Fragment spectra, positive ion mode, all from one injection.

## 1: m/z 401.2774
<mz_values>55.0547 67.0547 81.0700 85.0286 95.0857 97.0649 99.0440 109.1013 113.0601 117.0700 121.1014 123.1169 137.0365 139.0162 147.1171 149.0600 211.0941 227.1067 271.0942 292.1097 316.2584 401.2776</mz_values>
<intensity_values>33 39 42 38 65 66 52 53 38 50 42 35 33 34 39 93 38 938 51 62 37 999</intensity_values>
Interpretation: Ion formula probably C22H38N2NaO3+. This ion alone may not settle the call. RT = 3.9 min

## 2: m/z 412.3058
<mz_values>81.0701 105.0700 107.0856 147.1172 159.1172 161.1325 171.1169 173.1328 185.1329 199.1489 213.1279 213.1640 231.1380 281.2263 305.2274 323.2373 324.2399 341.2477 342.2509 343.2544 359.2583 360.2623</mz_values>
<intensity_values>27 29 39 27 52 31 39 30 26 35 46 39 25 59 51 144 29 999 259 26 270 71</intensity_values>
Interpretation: [M+NH4]+ of C23H38O5; best candidate, uncertain: Norcholic acid, CC(CC(=O)O)C1CCC2C3C(O)CC4CC(O)CCC4(C)C3CC(O)C12C. Class: Steroids and steroid derivatives. RT = 4.0 min.
Assigned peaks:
359.2583: C23H35O3+ (loss of 2 H2O + NH3)
341.2477: C23H33O2+ (loss of H9NO3)
323.2373: C23H31O+ (loss of H11NO4)
281.2263: C21H29+ (loss of C2H13NO5)
213.1279: C15H17O+ (loss of C8H25NO4)
159.1172: C12H15+
Structure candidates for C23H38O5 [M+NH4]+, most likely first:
Norcholic acid, CC(CC(=O)O)C1CCC2C3C(O)CC4CC(O)CCC4(C)C3CC(O)C12C, p=53%
CC(CCC(=O)O)C1CCC2C1C(O)CC1C2C(O)CC2CC(O)CCC21C, p=8%
CC(CCC(=O)O)C1CCC2C3C(O)CC4CC(O)CCC4C3CC(O)C12C, p=5%
Noravicholic acid, CC(CC(=O)O)C1C(O)CC2C3C(O)CC4CC(O)CCC4(C)C3CCC21C, p=4%
CC(CCC(=O)O)C1C(O)CC2C1CCC1C2C(O)CC2CC(O)CCC21C, p=4%
other, p=26%

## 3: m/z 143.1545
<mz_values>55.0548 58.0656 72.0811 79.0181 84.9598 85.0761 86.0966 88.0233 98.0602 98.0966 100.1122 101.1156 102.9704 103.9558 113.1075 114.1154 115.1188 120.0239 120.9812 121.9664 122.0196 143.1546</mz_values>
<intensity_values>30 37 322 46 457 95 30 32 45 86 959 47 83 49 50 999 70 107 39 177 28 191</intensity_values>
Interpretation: Likely formula C8H18N2 ([M+H]+, ion C8H19N2+). RT = 3.9 min.
Assigned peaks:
143.1546: precursor
113.1075: C6H13N2+ (loss of C2H6)
100.1122: C6H14N+ (loss of C2H5N)
98.0966: C6H12N+ (loss of C2H7N)
85.0761: C4H9N2+ (loss of C4H10)
72.0811: C4H10N+ (loss of C4H9N)

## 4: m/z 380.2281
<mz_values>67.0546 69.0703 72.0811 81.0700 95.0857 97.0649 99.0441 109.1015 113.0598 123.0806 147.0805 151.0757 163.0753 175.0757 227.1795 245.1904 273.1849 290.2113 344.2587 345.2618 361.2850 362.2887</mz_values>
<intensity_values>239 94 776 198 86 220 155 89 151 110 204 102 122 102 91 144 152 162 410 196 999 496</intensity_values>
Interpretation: Ion formula C17H34NO8+; adduct and structure open. A better scan would help confirm this. RT = 3.9 min

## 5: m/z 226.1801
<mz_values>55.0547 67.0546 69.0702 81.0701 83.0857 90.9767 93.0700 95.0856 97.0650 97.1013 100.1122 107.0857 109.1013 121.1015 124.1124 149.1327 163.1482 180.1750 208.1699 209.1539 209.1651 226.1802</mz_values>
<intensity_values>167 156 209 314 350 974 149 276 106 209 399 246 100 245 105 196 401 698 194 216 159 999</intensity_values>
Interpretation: Ion formula probably C13H24NO2+. RT = 3.8 min.
Assigned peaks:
226.1802: precursor
209.1539: C13H21O2+ (loss of NH3)
208.1699: C13H22NO+ (loss of H2O)
180.1750: C12H22N+ (loss of CH2O2)
163.1482: C12H19+ (loss of CH5NO2)
149.1327: C11H17+ (loss of C2H7NO2)
124.1124: C8H14N+ (loss of C5H10O2)
121.1015: C9H13+ (loss of C4H11NO2)
109.1013: C8H13+ (loss of C5H11NO2)
107.0857: C8H11+ (loss of C5H13NO2)
100.1122: C6H14N+ (loss of C7H10O2)
97.1013: C7H13+ (loss of C6H11NO2)
97.0650: C6H9O+ (loss of C7H15NO)
95.0856: C7H11+ (loss of C6H13NO2)
93.0700: C7H9+ (loss of C6H15NO2)
83.0857: C6H11+ (loss of C7H13NO2)
81.0701: C6H9+ (loss of C7H15NO2)
69.0702: C5H9+ (loss of C8H15NO2)
67.0546: C5H7+ (loss of C8H17NO2)
55.0547: C4H7+ (loss of C9H17NO2)

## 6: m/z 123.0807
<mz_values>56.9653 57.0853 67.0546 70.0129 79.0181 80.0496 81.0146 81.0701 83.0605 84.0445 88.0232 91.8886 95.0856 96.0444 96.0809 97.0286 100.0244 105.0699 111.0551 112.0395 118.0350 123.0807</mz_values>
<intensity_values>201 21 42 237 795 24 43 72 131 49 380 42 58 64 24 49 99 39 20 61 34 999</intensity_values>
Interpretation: Likely formula C8H10O ([M+H]+, ion C8H11O+). RT = 4.0 min

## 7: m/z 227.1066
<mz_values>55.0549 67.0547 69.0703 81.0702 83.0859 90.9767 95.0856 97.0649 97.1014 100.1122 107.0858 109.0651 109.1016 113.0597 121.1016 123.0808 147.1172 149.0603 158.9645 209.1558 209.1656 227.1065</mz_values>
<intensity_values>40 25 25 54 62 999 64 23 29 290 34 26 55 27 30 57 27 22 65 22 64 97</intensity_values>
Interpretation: Ion formula probably C15H15O2+. A better scan would help confirm this. Some main peaks are unassigned, so the spectrum may be mixed. RT = 3.9 min

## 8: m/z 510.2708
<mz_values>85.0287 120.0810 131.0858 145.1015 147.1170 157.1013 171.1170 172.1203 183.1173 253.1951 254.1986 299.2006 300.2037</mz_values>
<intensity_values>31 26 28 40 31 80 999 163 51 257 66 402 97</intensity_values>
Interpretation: Ion formula probably C26H40NO9+. RT = 3.9 min.
Assigned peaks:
299.2006: C20H27O2+
253.1951: C19H25+
183.1173: C14H15+
171.1170: C13H15+
157.1013: C12H13+
145.1015: C11H13+

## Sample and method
Species: Mus musculus
Acquired on: Q Exactive
Study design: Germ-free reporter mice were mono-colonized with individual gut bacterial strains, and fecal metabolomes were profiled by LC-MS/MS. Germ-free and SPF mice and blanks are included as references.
This injection: treatment: mono-colonized with Lactobacillus reuteri; material: feces
Project: Mono-Colonized GF Reporter Mice
MassIVE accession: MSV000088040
